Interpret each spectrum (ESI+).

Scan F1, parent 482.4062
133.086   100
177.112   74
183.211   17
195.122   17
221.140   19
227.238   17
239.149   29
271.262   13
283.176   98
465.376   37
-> Likely formula C25H52O7 ([M+NH4]+, ion C25H56NO7+). Estimated probability 0.86. Observed at 547 s.
Chance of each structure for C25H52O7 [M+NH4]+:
  CCCCCCCCCCCCCOCCOCCOCCOCCOCCOCCO (0.24)
  CCCCCCCCCCCC(C)OCCOCCOCCOCCOCCOCCO (in silico) (0.08)
  other (0.68)
Peak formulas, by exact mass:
  183.211 C13H27+
  195.122 C8H19O5+
  227.238 C15H31O+
  239.149 C10H23O6+
  283.176 C12H27O7+
  465.376 C25H53O7+ (loss of NH3)

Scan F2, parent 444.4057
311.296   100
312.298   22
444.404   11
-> Tentative composition C26H54NO4+. Estimated probability 0.68. Observed at 561 s.
Chance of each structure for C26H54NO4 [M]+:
  CCCCCCCCCCCCCCCCCC(=O)OCC[N+](C)(C)CCOCCO (in silico) (0.11)
  other (0.89)
Peak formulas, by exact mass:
  311.296 C20H39O2+
  444.404 C26H54NO4+ (precursor)

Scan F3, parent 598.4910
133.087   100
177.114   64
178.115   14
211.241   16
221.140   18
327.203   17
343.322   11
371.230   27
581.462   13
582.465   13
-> [M+NH4]+ of C31H64O9; a weak lead is CCCCCCCCCCCCCCCOCCOCCOCCOCCOCCOCCOCCOCCO or something close to it. Class: Organooxygen compounds. Estimated probability 0.51. Observed at 599 s.
Chance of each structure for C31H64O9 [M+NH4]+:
  CCCCCCCCCCCCCCCOCCOCCOCCOCCOCCOCCOCCOCCO (0.41)
  other (0.59)
Peak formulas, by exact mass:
  211.241 C15H31+
  327.203 C14H31O8+
  371.230 C16H35O9+
  581.462 C31H65O9+ (loss of NH3)

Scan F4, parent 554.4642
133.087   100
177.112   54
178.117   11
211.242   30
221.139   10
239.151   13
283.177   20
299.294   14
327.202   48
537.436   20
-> [M+NH4]+ of C29H60O8; a weak lead is CCCCCCCCCCCCCCCOCCOCCOCCOCCOCCOCCOCCO or something close to it. Class: Organooxygen compounds. Estimated probability 0.54. Observed at 603 s.
Chance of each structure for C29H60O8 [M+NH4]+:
  CCCCCCCCCCCCCCCOCCOCCOCCOCCOCCOCCOCCO (0.54)
  other (0.46)
Peak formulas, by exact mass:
  211.242 C15H31+
  283.177 C12H27O7+
  299.294 C19H39O2+
  327.202 C14H31O8+
  537.436 C29H61O8+ (loss of NH3)

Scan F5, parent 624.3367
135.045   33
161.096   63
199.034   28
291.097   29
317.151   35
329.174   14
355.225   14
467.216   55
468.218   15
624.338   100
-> Tentative formulas, best first: C32H50NO11+, score 0.12. Observed at 634 s.

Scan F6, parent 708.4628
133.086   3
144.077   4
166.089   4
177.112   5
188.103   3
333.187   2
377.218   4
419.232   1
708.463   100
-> Tentative formulas, best first: C39H67NO8P+, score 0.09. Observed at 643 s.

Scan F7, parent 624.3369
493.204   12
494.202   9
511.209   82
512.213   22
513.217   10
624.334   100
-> Tentative formulas, best first: C32H50NO11+, score 0.15. Observed at 643 s.

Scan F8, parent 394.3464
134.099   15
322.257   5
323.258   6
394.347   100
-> Composition C28H44N+; not identified further. A better scan would help confirm this. Observed at 718 s.

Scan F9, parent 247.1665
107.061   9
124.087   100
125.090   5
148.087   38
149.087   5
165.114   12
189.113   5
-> Tentative composition C12H19N6+. Estimated probability 0.74. Observed at 853 s.
Peak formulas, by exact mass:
  107.061 C6H7N2+
  124.087 C6H10N3+
  148.087 C8H10N3+ (loss of C4H9N3)
  165.114 C8H13N4+ (loss of C4H6N2)
  189.113 C10H13N4+ (loss of C2H6N2)

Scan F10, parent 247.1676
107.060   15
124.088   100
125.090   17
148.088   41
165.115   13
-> Tentative composition C12H19N6+. Estimated probability 0.74. Observed at 855 s.
Peak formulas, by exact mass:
  107.060 C6H7N2+
  124.088 C6H10N3+
  148.088 C8H10N3+ (loss of C4H9N3)
  165.115 C8H13N4+ (loss of C4H6N2)

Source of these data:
Organism listed for the study: Homo sapiens
Mass spectrometer: maXis
This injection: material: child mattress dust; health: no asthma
Project: Mattress Dust
